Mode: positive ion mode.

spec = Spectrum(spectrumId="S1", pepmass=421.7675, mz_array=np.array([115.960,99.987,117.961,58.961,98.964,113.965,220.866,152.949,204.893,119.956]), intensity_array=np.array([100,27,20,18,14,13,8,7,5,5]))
Likely inorganic or metal-containing ion. (p = 0.65).

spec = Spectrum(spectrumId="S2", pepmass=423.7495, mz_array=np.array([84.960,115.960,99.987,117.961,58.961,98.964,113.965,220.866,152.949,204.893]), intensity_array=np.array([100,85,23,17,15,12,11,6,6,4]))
Likely inorganic or metal-containing ion. (p = 0.65).

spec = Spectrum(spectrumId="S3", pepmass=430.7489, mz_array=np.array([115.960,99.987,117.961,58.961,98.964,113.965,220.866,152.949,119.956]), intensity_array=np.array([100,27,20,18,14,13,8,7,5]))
Likely inorganic or metal-containing ion. (p = 0.65).

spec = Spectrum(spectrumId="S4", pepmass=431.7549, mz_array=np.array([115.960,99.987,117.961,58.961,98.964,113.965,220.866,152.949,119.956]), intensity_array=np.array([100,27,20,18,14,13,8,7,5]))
Likely inorganic or metal-containing ion. (p = 0.65).

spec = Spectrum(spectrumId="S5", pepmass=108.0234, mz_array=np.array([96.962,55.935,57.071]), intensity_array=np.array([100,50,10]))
Likely inorganic or metal-containing ion. (p = 0.65).

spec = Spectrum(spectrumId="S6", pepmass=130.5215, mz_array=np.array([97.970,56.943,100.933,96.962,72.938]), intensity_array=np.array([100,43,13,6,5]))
Likely inorganic or metal-containing ion. (p = 0.65).

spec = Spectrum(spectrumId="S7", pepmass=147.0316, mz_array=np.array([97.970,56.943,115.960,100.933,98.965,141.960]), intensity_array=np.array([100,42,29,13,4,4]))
Likely inorganic or metal-containing ion. (p = 0.65).

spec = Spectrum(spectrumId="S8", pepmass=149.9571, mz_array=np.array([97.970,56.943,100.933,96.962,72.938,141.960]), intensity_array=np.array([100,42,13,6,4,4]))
Likely inorganic or metal-containing ion. (p = 0.65).

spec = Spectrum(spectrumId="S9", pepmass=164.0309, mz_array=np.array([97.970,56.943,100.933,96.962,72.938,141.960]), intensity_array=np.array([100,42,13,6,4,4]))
Likely inorganic or metal-containing ion. (p = 0.65).

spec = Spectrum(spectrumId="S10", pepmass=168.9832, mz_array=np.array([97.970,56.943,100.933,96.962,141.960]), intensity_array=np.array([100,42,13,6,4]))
Likely inorganic or metal-containing ion. (p = 0.65).

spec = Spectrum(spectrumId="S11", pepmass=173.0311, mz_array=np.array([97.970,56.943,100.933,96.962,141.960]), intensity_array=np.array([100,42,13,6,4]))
Likely inorganic or metal-containing ion. (p = 0.65).

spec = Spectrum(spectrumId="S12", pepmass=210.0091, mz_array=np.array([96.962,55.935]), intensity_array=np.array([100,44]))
Likely inorganic or metal-containing ion. (p = 0.65).

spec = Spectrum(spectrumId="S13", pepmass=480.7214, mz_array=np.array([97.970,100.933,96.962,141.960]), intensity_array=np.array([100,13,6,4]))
Likely inorganic or metal-containing ion. (p = 0.65).

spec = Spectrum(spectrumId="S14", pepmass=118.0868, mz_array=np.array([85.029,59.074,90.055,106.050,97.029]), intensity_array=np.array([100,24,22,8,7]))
Tentative composition C5H12NO2+. Much of the strong signal is not assigned to this ion.

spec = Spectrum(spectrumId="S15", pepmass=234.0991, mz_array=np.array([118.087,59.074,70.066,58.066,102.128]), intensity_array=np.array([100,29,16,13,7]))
Tentative composition C9H16NO6+. (p = 0.81).
Peak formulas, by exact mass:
- 58.066: C3H8N+
- 70.066: C4H8N+
- 102.128: C6H16N+
- 118.087: C5H12NO2+
